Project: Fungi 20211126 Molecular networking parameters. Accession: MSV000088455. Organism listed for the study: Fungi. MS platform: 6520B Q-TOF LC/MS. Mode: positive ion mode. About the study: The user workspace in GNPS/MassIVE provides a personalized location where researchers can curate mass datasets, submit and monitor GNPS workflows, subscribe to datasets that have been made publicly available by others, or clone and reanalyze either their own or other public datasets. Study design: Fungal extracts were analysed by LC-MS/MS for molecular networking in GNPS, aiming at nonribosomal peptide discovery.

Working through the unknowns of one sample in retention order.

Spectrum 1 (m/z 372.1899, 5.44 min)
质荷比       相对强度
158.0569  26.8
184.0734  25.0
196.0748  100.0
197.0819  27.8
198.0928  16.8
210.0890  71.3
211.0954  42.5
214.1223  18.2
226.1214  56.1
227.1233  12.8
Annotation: [M+H]+ of C20H25N3O4; best candidate, uncertain: Solitumine B, C=CC(C)(C)c1[nH]c2ccccc2c(=O)c1CNC(=O)CCC(N)C(=O)O.
Candidates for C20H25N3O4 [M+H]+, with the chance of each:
  Solitumine B, C=CC(C)(C)c1[nH]c2ccccc2c(=O)c1CNC(=O)CCC(N)C(=O)O 0.57
  other 0.43
Annotated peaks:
  226.1214 = C15H16NO+
  214.1223 = C14H16NO+
  211.0954 = C11H15O4+
  197.0819 = C10H13O4+
  196.0748 = C13H10NO+

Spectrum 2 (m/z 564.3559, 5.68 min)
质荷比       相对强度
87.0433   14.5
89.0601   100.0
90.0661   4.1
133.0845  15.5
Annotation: [M+NH4]+ of C24H50O13; best candidate, uncertain: dodecaethylene glycol, OCCOCCOCCOCCOCCOCCOCCOCCOCCOCCOCCOCCO. Class: Organooxygen compounds.
Candidates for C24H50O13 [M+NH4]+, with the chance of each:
  dodecaethylene glycol, OCCOCCOCCOCCOCCOCCOCCOCCOCCOCCOCCOCCO 0.57
  other 0.43
Annotated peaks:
  133.0845 = C6H13O3+
  89.0601 = C4H9O2+
  87.0433 = C4H7O2+

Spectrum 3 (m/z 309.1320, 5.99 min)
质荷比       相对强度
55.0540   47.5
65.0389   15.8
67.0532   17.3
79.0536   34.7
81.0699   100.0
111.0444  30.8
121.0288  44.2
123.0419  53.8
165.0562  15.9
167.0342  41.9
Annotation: Tentatively 11-Hydroxycurvularin, CC1CCCC(O)CC(=O)c2c(O)cc(O)cc2CC(=O)O1 or a related isomer (C16H20O6, [M+H]+).
Candidates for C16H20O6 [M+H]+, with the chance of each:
  11-Hydroxycurvularin, CC1CCCC(O)CC(=O)c2c(O)cc(O)cc2CC(=O)O1 0.27
  CC1CCCC(O)CC(=O)Cc2cc(O)cc(O)c2C(=O)O1 0.05
  Curvulone C, CC1CCCC(CC(=O)c2c(O)cc(O)cc2CC(=O)O)O1 0.04
  other 0.64
Annotated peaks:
  167.0342 = C8H7O4+
  121.0288 = C7H5O2+
  111.0444 = C6H7O2+
  81.0699 = C6H9+
  79.0536 = C6H7+
  67.0532 = C5H7+
  65.0389 = C5H5+
  55.0540 = C4H7+
